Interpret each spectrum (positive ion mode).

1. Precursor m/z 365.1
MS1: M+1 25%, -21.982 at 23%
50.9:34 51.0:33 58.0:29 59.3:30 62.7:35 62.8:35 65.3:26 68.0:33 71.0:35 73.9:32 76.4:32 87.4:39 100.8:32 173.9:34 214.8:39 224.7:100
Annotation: Ion formula probably C20H22NaO5+. Another ion of the same compound would help confirm this. Elutes at 10.1 min. Energy setting: 30.

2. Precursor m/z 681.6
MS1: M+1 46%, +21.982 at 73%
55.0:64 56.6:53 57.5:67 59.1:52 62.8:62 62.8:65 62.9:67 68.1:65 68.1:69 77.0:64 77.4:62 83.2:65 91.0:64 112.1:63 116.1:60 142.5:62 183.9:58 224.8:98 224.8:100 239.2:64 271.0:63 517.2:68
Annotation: Composition C42H85N2O4+; not identified further. A better scan would help confirm this. Elutes at 10.1 min. Energy setting: 30.

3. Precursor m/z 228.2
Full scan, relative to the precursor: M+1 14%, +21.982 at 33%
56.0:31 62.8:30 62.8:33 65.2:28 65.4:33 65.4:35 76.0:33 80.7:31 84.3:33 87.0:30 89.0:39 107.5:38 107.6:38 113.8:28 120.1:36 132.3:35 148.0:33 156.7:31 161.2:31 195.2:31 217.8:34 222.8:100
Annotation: Composition C13H26NO2+; not identified further. A better scan would help confirm this. Elutes at 10.1 min. Energy setting: 30.

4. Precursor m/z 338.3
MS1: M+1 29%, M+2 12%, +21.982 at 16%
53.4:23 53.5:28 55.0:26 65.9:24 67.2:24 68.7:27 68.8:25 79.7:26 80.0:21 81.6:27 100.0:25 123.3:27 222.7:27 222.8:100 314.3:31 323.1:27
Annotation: Ion formula probably C22H44NO+. The call may need more than this one scan. Elutes at 10.1 min. Energy setting: 30.

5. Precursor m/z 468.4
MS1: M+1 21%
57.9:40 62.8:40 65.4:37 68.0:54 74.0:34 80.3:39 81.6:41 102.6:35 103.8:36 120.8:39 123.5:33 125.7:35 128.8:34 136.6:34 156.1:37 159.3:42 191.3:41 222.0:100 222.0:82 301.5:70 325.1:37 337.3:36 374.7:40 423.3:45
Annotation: Composition C24H54NO7+; not identified further. A better scan would help confirm this. Elutes at 10.1 min. Energy setting: 30.

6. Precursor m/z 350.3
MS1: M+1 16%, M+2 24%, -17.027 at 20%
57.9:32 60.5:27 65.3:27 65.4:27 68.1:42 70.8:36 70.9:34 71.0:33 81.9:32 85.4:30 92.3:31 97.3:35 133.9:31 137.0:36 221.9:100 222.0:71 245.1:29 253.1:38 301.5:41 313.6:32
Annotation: Ion formula probably C19H44NO4+. A better scan would help confirm this. Elutes at 10.1 min. Energy setting: 30.

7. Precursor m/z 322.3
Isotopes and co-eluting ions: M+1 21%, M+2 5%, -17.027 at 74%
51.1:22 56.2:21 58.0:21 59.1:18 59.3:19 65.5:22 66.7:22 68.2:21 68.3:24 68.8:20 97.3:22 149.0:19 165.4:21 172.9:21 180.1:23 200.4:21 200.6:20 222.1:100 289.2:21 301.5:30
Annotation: Composition C17H40NO4+; not identified further. A better scan would help confirm this. Elutes at 10.2 min. Energy setting: 30.

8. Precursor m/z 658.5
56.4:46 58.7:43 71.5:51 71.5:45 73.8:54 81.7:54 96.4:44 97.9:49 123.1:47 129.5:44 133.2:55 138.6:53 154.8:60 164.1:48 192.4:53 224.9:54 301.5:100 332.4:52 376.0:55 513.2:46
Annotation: Composition C33H72NO11+; not identified further. A better scan would help confirm this. The spectrum may be mixed. Elutes at 10.2 min. Energy setting: 30.

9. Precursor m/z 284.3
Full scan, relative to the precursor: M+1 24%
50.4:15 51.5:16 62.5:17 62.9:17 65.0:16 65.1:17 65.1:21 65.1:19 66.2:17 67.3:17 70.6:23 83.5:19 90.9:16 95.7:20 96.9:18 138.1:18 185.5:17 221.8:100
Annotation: Ion formula probably C18H38NO+. Another ion of the same compound would help confirm this. Elutes at 10.2 min. Energy setting: 30.

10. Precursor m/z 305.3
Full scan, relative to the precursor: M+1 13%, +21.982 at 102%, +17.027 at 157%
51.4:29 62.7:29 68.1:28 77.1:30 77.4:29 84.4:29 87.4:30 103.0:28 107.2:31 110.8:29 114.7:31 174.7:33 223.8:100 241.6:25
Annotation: Composition C17H37O4+; not identified further. Another ion of the same compound would help confirm this. Elutes at 10.2 min. Energy setting: 30.

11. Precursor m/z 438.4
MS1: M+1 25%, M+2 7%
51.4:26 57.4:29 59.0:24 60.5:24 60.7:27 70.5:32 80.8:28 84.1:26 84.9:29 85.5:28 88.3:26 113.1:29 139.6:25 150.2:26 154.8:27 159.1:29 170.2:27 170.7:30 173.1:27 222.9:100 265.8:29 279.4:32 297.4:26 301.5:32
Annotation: Composition C23H52NO6+; not identified further. A better scan would help confirm this. Elutes at 10.2 min. Energy setting: 30.

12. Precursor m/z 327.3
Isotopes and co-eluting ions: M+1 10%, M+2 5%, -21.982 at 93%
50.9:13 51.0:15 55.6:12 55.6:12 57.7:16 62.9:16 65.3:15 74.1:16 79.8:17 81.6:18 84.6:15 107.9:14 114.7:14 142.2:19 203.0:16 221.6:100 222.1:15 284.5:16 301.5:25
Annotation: Composition C17H36NaO4+; not identified further. Another ion of the same compound would help confirm this. Elutes at 10.2 min. Energy setting: 30.

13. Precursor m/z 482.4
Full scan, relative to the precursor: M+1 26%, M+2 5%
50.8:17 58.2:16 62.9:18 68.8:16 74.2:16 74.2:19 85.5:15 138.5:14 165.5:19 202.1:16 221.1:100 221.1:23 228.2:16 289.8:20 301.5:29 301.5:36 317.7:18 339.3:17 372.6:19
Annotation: Composition C25H56NO7+; not identified further. A better scan would help confirm this. Elutes at 10.2 min. Energy setting: 30.

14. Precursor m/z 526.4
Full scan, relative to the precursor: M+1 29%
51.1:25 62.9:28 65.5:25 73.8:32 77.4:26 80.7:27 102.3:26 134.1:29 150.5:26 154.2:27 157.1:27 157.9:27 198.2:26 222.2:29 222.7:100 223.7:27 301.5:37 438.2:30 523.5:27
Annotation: Composition C27H60NO8+; not identified further. A better scan would help confirm this. Elutes at 10.2 min. Energy setting: 30.

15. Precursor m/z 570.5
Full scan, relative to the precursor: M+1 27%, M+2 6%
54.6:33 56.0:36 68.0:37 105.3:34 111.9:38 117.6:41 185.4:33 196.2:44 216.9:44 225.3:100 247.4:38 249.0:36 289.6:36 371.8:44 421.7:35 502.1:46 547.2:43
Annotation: Ion formula probably C29H64NO9+. A better scan would help confirm this. Elutes at 10.2 min. Energy setting: 30.

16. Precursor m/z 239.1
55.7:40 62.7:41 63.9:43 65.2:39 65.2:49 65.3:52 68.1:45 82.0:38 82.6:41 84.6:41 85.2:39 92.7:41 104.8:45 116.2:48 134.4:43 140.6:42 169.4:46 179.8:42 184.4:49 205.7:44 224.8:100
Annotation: Composition C10H23O6+; not identified further. A better scan would help confirm this. The spectrum may be mixed. Elutes at 10.2 min. Energy setting: 30.

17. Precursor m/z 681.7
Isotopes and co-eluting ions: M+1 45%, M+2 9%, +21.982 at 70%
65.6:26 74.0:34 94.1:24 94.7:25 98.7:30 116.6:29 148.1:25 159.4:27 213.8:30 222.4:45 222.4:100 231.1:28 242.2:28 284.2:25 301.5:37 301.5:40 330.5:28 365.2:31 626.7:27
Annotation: Composition C42H85N2O4+; not identified further. A better scan would help confirm this. Elutes at 10.2 min. Energy setting: 30.

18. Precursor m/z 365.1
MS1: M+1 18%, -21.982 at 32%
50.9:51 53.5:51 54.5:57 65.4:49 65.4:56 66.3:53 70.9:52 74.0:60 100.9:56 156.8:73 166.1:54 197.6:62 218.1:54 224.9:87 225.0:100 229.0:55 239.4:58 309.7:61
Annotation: Ion formula probably C20H22NaO5+. Another ion of the same compound would help confirm this. Elutes at 10.2 min. Energy setting: 30.

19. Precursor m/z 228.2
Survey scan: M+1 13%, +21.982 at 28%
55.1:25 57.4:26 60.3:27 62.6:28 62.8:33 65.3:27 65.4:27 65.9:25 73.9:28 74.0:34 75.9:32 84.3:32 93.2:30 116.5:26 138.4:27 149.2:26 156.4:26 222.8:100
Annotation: Composition C13H26NO2+; not identified further. A better scan would help confirm this. Elutes at 10.2 min. Energy setting: 30.

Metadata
Instrument: Thermo Q Exactive HF-X Orbitrap
Sample metadata: method: reversed phase C30, polarity switching; run type: pooled QC; material: Blood (plasma); sample source: Plasma VLDL Fraction; sec fraction: QC Pool
Project: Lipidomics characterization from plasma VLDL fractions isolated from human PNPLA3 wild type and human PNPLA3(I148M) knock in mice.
